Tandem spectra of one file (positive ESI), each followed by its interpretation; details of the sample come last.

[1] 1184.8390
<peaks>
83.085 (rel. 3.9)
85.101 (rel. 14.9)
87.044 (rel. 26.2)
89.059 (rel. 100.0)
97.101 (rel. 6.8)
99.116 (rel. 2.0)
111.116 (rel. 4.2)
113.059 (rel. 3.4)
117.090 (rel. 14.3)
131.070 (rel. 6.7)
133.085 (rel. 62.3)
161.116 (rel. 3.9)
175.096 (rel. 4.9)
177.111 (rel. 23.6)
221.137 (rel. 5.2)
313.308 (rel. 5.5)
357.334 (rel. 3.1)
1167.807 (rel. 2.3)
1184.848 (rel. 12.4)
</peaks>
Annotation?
Likely formula C58H118O22 ([M+NH4]+, ion C58H122NO22+). Estimated probability 0.75. It comes off at 11.6 min.
Peak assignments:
1184.848 C58H122NO22+ (precursor)
313.308 C20H41O2+
221.137 C10H21O5+
177.111 C8H17O4+
175.096 C8H15O4+
133.085 C6H13O3+
131.070 C6H11O3+
117.090 C6H13O2+
111.116 C8H15+
97.101 C7H13+
89.059 C4H9O2+
87.044 C4H7O2+
85.101 C6H13+
Chance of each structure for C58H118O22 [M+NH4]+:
CCCCCCCCCCCCCCCCOCCOCCOCCOCCOCCOCCOCCOCCOCCOCCOCCOCCOCCOCCOCCOCCOCCOCCOCCOCCOCCO, p=0.21
none of these, p=0.79

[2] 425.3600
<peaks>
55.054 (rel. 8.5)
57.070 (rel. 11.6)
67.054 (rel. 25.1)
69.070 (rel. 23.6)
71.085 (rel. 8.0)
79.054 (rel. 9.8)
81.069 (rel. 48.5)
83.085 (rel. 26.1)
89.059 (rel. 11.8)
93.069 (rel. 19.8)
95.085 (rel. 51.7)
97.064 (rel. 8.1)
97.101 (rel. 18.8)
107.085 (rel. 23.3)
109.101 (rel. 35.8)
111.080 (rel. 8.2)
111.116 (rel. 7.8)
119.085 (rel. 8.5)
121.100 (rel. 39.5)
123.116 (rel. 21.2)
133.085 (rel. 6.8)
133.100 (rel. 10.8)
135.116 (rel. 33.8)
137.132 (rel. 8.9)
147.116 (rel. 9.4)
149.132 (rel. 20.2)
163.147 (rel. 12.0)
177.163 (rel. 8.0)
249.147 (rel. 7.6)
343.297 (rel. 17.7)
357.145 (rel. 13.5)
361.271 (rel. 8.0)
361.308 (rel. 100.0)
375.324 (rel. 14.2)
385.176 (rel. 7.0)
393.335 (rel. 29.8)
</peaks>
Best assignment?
Likely formula C26H48O4 ([M+H]+, ion C26H49O4+). Estimated probability 0.82. It comes off at 11.5 min.
Peak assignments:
393.335 C25H45O3+ (loss of CH4O)
375.324 C25H43O2+ (loss of CH6O2)
361.308 C24H41O2+ (loss of C2H8O2)
343.297 C24H39O+ (loss of C2H10O3)
177.163 C13H21+
163.147 C12H19+
149.132 C11H17+
147.116 C11H15+
137.132 C10H17+
135.116 C10H15+
133.100 C10H13+
123.116 C9H15+
121.100 C9H13+
119.085 C9H11+
111.116 C8H15+
111.080 C7H11O+
109.101 C8H13+
107.085 C8H11+
97.101 C7H13+
97.064 C6H9O+
95.085 C7H11+
93.069 C7H9+
83.085 C6H11+
81.069 C6H9+
79.054 C6H7+
71.085 C5H11+
69.070 C5H9+
67.054 C5H7+
57.070 C4H9+
55.054 C4H7+

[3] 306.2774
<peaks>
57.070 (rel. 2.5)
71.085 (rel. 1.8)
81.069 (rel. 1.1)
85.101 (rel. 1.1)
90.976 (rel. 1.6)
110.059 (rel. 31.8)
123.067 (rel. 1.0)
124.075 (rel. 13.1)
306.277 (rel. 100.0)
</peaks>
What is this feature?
[M+H]+ of C20H35NO; a weak lead is 4-(tetradecylamino)phenol, CCCCCCCCCCCCCCNc1ccc(O)cc1 or something close to it. Likely class: Organonitrogen compounds. Estimated probability 0.62. It comes off at 11.5 min.
Peak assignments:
306.277 C20H36NO+ (precursor)
124.075 C7H10NO+
110.059 C6H8NO+
71.085 C5H11+
57.070 C4H9+
Chance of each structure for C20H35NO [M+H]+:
4-(tetradecylamino)phenol, CCCCCCCCCCCCCCNc1ccc(O)cc1, p=0.62
CCCCCCCCCCCCCNc1ccc(OC)cc1, p=0.09
4-(12-methyltridecylamino)phenol, CC(C)CCCCCCCCCCCNc1ccc(O)cc1, p=0.08
none of these, p=0.21

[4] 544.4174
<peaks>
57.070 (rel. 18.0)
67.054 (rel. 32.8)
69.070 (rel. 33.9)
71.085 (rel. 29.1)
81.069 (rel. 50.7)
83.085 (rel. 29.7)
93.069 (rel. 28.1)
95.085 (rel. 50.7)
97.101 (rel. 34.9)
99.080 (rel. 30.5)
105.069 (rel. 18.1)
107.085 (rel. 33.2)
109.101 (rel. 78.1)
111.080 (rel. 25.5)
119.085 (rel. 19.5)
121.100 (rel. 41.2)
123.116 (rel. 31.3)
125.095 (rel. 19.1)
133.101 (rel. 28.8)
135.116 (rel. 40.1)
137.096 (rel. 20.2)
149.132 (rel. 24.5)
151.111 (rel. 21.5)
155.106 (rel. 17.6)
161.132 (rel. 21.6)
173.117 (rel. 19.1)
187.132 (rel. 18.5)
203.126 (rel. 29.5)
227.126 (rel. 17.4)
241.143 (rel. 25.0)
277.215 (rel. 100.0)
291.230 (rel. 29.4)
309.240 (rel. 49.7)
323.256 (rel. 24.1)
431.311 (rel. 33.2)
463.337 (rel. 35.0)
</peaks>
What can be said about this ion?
Best ion formula, uncertain: C30H58NO7+. Estimated probability 0.72. It comes off at 11.5 min.
Peak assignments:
323.256 C20H35O3+
309.240 C19H33O3+
291.230 C19H31O2+
277.215 C18H29O2+
241.143 C13H21O4+
227.126 C12H19O4+
203.126 C10H19O4+
187.132 C10H19O3+
173.117 C9H17O3+
161.132 C12H17+
155.106 C9H15O2+
151.111 C10H15O+
149.132 C11H17+
137.096 C9H13O+
135.116 C10H15+
133.101 C10H13+
125.095 C8H13O+
123.116 C9H15+
121.100 C9H13+
119.085 C9H11+
111.080 C7H11O+
109.101 C8H13+
107.085 C8H11+
105.069 C8H9+
99.080 C6H11O+
97.101 C7H13+
95.085 C7H11+
93.069 C7H9+
83.085 C6H11+
81.069 C6H9+
71.085 C5H11+
69.070 C5H9+
67.054 C5H7+
57.070 C4H9+

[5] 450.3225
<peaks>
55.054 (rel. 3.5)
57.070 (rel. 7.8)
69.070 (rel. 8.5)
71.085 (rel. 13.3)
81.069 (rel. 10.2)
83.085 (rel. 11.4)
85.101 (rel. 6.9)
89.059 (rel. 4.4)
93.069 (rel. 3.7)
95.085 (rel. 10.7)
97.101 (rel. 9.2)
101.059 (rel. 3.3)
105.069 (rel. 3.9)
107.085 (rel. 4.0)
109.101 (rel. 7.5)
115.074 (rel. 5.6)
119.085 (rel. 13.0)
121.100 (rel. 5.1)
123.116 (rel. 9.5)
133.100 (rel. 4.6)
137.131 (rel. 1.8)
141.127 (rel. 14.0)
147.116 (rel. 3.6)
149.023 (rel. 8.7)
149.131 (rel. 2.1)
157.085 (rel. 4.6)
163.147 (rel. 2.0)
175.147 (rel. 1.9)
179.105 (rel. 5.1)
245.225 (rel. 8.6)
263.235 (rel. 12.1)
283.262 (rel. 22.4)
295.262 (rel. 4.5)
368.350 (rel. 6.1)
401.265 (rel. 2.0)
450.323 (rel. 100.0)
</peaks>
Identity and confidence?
Best ion formula, uncertain: C23H48NO5S+. A better scan would help confirm this. Estimated probability 0.71. It comes off at 11.5 min.
Peak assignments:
450.323 C23H48NO5S+ (precursor)
368.350 C23H46NO2+ (loss of H2O3S)
295.262 C19H35O2+
283.262 C18H35O2+
245.225 C18H29+
179.105 C11H15O2+
175.147 C13H19+
163.147 C12H19+
157.085 C8H13O3+
149.131 C11H17+
147.116 C11H15+
141.127 C9H17O+
137.131 C10H17+
133.100 C10H13+
123.116 C9H15+
121.100 C9H13+
119.085 C9H11+
115.074 C6H11O2+
109.101 C8H13+
107.085 C8H11+
105.069 C8H9+
101.059 C5H9O2+
97.101 C7H13+
95.085 C7H11+
93.069 C7H9+
85.101 C6H13+
83.085 C6H11+
81.069 C6H9+
71.085 C5H11+
69.070 C5H9+
57.070 C4H9+
55.054 C4H7+

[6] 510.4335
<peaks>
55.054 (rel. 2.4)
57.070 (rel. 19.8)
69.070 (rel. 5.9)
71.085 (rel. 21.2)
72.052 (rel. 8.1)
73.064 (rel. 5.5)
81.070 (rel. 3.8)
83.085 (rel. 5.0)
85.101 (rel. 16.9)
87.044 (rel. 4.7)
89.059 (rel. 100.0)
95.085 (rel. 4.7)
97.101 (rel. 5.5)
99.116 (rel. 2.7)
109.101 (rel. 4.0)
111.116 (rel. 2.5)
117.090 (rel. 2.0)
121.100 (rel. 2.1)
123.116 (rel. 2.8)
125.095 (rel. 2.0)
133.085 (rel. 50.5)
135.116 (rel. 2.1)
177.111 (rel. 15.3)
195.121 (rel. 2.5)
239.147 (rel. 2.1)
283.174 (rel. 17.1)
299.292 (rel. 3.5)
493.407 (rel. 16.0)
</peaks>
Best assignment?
[M+NH4]+ of C27H56O7; a weak lead is CCCCCCCCCCCCCCCOCCOCCOCCOCCOCCOCCO or something close to it. Likely class: Organooxygen compounds. Estimated probability 0.55. It comes off at 11.5 min.
Peak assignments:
493.407 C27H57O7+ (loss of NH3)
283.174 C12H27O7+
97.101 C7H13+
95.085 C7H11+
87.044 C4H7O2+
85.101 C6H13+
83.085 C6H11+
73.064 C4H9O+
71.085 C5H11+
69.070 C5H9+
57.070 C4H9+
Chance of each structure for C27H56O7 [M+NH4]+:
CCCCCCCCCCCCCCCOCCOCCOCCOCCOCCOCCO, p=0.55
none of these, p=0.45

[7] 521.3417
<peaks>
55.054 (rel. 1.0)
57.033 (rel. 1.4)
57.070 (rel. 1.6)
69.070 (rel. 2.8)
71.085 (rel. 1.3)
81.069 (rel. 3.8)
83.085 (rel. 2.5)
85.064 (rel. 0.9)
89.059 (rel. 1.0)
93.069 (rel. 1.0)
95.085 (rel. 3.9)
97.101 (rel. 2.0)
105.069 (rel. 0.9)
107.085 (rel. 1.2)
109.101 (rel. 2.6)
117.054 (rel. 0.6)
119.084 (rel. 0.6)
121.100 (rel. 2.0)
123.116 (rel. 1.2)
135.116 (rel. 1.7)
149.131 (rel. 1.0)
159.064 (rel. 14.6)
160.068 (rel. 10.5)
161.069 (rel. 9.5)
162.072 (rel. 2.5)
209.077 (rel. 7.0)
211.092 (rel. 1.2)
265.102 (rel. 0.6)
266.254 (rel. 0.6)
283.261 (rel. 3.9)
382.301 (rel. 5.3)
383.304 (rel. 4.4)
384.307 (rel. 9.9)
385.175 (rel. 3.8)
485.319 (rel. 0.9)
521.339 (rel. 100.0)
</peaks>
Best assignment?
Best ion formula, uncertain: C28H50NaO7+. It comes off at 11.4 min.
Peak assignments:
521.339 C28H50NaO7+ (precursor)
283.261 C18H35O2+
209.077 C9H14NaO4+
159.064 C7H11O4+
149.131 C11H17+
135.116 C10H15+
123.116 C9H15+
121.100 C9H13+
119.084 C9H11+
117.054 C5H9O3+
109.101 C8H13+
107.085 C8H11+
105.069 C8H9+
97.101 C7H13+
95.085 C7H11+
93.069 C7H9+
85.064 C5H9O+
83.085 C6H11+
81.069 C6H9+
71.085 C5H11+
69.070 C5H9+
57.070 C4H9+
57.033 C3H5O+
55.054 C4H7+

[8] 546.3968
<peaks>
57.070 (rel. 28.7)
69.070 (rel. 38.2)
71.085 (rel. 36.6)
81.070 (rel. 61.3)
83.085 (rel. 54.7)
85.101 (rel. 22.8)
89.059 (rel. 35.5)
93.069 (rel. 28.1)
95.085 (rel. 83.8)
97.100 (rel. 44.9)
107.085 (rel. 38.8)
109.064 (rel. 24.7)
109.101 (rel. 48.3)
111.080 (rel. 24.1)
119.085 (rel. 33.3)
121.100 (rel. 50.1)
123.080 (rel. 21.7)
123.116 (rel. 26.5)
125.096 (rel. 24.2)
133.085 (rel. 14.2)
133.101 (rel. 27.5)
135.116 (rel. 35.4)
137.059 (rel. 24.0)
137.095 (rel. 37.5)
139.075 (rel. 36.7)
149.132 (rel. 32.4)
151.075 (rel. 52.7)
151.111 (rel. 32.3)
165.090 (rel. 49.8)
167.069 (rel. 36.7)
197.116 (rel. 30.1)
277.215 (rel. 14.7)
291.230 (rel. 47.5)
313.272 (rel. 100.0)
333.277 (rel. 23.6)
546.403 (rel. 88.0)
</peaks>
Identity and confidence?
Tentative formulas, best first: C29H56NO8+ (score 0.82, explains 100%). Assuming C29H56NO8+: fragments: 313.272 C19H37O3+, 291.230 C19H31O2+, 277.215 C18H29O2+, 197.116 C11H17O3+, 167.069 C9H11O3+, 165.090 C10H13O2+, 151.111 C10H15O+, 151.075 C9H11O2+, 149.132 C11H17+, 139.075 C8H11O2+, 137.095 C9H13O+, 137.059 C8H9O2+, 135.116 C10H15+, 133.101 C10H13+, 125.096 C8H13O+, 123.116 C9H15+, 123.080 C8H11O+, 121.100 C9H13+, 119.085 C9H11+, 111.080 C7H11O+, 109.101 C8H13+, 109.064 C7H9O+, 107.085 C8H11+, 97.100 C7H13+, 95.085 C7H11+, 93.069 C7H9+, 85.101 C6H13+, 83.085 C6H11+, 81.070 C6H9+, 71.085 C5H11+, 69.070 C5H9+, 57.070 C4H9+. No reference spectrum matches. It comes off at 11.5 min.

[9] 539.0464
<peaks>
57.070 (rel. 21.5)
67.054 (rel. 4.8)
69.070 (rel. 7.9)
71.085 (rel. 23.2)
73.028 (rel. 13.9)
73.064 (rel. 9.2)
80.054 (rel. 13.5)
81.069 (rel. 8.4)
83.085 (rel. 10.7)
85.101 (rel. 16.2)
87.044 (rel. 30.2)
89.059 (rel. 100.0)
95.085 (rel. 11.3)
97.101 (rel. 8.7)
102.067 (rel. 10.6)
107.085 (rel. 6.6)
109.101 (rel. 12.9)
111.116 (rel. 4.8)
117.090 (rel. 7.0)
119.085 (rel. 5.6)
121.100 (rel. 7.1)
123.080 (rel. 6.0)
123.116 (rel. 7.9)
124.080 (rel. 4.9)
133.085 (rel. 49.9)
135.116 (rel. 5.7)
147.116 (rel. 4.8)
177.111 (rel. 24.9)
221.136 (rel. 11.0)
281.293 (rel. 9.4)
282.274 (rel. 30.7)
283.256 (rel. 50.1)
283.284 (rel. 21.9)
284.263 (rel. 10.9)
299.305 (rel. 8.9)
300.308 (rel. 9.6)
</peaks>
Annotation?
Fragments with one fitting formula: 135.116 C10H15+, 133.085 C6H13O3+, 123.116 C9H15+, 123.080 C8H11O+, 121.100 C9H13+, 119.085 C9H11+, 117.090 C6H13O2+, 109.101 C8H13+, 107.085 C8H11+, 97.101 C7H13+, 95.085 C7H11+, 89.059 C4H9O2+, 87.044 C4H7O2+, 85.101 C6H13+, 83.085 C6H11+, 81.069 C6H9+, 73.064 C4H9O+, 73.028 C3H5O2+, 71.085 C5H11+, 69.070 C5H9+, 57.070 C4H9+. Commonly read as 133.085 (polyethylene glycol unit), 89.059 (polyethylene glycol unit), though other structures fit. No formula scored well. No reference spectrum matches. It comes off at 11.5 min.

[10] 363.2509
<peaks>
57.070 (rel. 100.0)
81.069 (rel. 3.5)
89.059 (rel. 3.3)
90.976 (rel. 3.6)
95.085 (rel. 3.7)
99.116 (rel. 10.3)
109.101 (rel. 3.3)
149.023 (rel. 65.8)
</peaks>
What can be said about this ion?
[M+H]+ of C22H34O4; a weak lead is Diheptyl phthalate, CCCCCCCOC(=O)c1ccccc1C(=O)OCCCCCCC or something close to it. Likely class: Benzene and substituted derivatives. Estimated probability 0.64. It comes off at 11.5 min.
Peak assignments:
149.023 C8H5O3+
99.116 C7H15+
57.070 C4H9+
Chance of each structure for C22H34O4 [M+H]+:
Diisoheptyl phthalate, CC(C)CCCCOC(=O)c1ccccc1C(=O)OCCCCC(C)C, p=0.30
Diheptyl phthalate, CCCCCCCOC(=O)c1ccccc1C(=O)OCCCCCCC, p=0.13
bis(4,4-dimethylpentyl) benzene-1,2-dicarboxylate, CC(C)(C)CCCOC(=O)c1ccccc1C(=O)OCCCC(C)(C)C, p=0.08
bis(2-ethylpentyl) benzene-1,2-dicarboxylate, CCCC(CC)COC(=O)c1ccccc1C(=O)OCC(CC)CCC, p=0.05
bis(4-methylhexyl) benzene-1,2-dicarboxylate, CCC(C)CCCOC(=O)c1ccccc1C(=O)OCCCC(C)CC, p=0.05
none of these, p=0.39

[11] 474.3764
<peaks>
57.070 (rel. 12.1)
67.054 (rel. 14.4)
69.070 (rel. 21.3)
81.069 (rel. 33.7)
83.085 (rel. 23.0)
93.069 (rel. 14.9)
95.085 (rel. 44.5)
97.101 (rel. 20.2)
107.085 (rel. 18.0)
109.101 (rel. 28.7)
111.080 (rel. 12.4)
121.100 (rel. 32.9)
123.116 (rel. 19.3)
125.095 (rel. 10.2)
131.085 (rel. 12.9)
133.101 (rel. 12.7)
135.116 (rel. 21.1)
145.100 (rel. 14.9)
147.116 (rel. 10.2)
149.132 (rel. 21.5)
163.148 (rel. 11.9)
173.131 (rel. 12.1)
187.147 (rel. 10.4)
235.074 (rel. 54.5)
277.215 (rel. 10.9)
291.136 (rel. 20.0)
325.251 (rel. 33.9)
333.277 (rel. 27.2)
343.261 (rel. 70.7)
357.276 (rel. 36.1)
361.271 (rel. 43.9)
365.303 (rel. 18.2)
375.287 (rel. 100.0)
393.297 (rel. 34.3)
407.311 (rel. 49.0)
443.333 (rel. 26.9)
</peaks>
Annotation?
Likely formula C26H48O6 ([M+NH4]+, ion C26H52NO6+). A better scan would help confirm this. Estimated probability 0.86. It comes off at 11.5 min.
Peak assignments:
443.333 C25H47O6+ (loss of CH5N)
393.297 C24H41O4+ (loss of C2H11NO2)
375.287 C24H39O3+ (loss of C2H13NO3)
365.303 C23H41O3+
361.271 C23H37O3+
357.276 C24H37O2+
343.261 C23H35O2+
187.147 C14H19+
173.131 C13H17+
163.148 C12H19+
149.132 C11H17+
147.116 C11H15+
145.100 C11H13+
135.116 C10H15+
133.101 C10H13+
131.085 C10H11+
125.095 C8H13O+
123.116 C9H15+
121.100 C9H13+
111.080 C7H11O+
109.101 C8H13+
107.085 C8H11+
97.101 C7H13+
95.085 C7H11+
93.069 C7H9+
83.085 C6H11+
81.069 C6H9+
69.070 C5H9+
67.054 C5H7+
57.070 C4H9+

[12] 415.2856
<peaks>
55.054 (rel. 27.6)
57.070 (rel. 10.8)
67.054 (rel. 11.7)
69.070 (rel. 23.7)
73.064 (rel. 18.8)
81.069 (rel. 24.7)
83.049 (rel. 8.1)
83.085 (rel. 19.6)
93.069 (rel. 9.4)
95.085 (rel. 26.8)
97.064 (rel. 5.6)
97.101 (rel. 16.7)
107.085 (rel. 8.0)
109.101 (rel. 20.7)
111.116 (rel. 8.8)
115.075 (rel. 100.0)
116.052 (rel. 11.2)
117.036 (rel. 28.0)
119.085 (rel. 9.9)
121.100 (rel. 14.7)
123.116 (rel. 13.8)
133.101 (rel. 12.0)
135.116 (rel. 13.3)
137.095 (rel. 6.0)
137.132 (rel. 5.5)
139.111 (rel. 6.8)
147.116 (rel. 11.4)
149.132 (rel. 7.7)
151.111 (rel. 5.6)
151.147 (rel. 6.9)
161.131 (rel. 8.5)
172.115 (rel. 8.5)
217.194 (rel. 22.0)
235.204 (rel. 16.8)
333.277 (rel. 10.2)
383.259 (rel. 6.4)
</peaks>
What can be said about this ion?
Tentative formulas, best first: C23H43O4S+ (score 0.57, explains 96%). If right, neutral C23H42O4S, [M+H]+. Assuming C23H43O4S+: assigned ions: 383.259 C22H39O3S+, 333.277 C22H37O2+, 235.204 C16H27O+, 217.194 C16H25+, 161.131 C12H17+, 151.147 C11H19+, 151.111 C10H15O+, 149.132 C11H17+, 147.116 C11H15+, 139.111 C9H15O+, 137.132 C10H17+, 137.095 C9H13O+, 135.116 C10H15+, 133.101 C10H13+, 123.116 C9H15+, 121.100 C9H13+, 119.085 C9H11+, 117.036 C5H9OS+, 115.075 C6H11O2+, 111.116 C8H15+, 109.101 C8H13+, 107.085 C8H11+, 97.101 C7H13+, 97.064 C6H9O+, 95.085 C7H11+, 93.069 C7H9+, 83.085 C6H11+, 83.049 C5H7O+, 81.069 C6H9+, 73.064 C4H9O+, 69.070 C5H9+, 67.054 C5H7+, 57.070 C4H9+, 55.054 C4H7+. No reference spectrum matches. It comes off at 11.4 min.

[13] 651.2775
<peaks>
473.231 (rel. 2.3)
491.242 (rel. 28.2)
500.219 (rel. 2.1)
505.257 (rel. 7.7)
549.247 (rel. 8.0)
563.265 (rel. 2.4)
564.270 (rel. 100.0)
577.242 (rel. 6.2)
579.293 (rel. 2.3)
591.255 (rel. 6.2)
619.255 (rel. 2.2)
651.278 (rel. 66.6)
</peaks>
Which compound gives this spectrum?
Tentative formulas, best first: C37H39N4O7+ (score 0.08, explains 88%). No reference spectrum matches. It comes off at 11.5 min.

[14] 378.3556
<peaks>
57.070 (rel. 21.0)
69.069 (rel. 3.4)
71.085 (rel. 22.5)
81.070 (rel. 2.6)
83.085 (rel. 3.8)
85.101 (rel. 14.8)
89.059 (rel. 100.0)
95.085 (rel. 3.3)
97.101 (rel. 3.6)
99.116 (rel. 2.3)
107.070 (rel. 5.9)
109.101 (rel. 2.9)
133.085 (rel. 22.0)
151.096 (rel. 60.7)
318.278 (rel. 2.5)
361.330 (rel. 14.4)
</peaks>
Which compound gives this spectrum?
[M+NH4]+ of C21H44O4; a weak lead is 2-[2-(2-pentadecoxyethoxy)ethoxy]ethanol, CCCCCCCCCCCCCCCOCCOCCOCCO or something close to it. Likely class: Organooxygen compounds. Estimated probability 0.64. It comes off at 11.6 min.
Peak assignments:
361.330 C21H45O4+ (loss of NH3)
151.096 C6H15O4+
107.070 C4H11O3+
85.101 C6H13+
71.085 C5H11+
57.070 C4H9+
Chance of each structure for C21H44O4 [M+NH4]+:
2-[2-(2-pentadecoxyethoxy)ethoxy]ethanol, CCCCCCCCCCCCCCCOCCOCCOCCO, p=0.64
none of these, p=0.36

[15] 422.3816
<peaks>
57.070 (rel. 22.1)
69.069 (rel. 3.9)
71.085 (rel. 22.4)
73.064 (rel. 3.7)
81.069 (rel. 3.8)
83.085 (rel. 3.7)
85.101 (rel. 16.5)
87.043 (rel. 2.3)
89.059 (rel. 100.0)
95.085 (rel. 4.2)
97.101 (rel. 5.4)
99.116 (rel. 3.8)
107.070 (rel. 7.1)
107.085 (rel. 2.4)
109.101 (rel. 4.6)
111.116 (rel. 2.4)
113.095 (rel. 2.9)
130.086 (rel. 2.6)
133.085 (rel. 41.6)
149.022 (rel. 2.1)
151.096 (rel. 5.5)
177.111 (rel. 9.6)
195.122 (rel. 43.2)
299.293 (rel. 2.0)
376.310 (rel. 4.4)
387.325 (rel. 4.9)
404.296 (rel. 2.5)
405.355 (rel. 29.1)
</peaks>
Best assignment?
[M+NH4]+ of C23H48O5; a weak lead is 2-[2-[2-(2-pentadecoxyethoxy)ethoxy]ethoxy]ethanol, CCCCCCCCCCCCCCCOCCOCCOCCOCCO or something close to it. Likely class: Organooxygen compounds. Estimated probability 0.70. It comes off at 11.6 min.
Peak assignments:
405.355 C23H49O5+ (loss of NH3)
195.122 C8H19O5+
151.096 C6H15O4+
109.101 C8H13+
107.070 C4H11O3+
97.101 C7H13+
95.085 C7H11+
85.101 C6H13+
71.085 C5H11+
57.070 C4H9+
Chance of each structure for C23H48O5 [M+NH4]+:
2-[2-[2-(2-pentadecoxyethoxy)ethoxy]ethoxy]ethanol, CCCCCCCCCCCCCCCOCCOCCOCCOCCO, p=0.70
none of these, p=0.30

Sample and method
Source given for the study: environmental samples
Material: algae extract 5% in marine DOM
Extract: PPL solid-phase extraction
Method: laboratory 30
Data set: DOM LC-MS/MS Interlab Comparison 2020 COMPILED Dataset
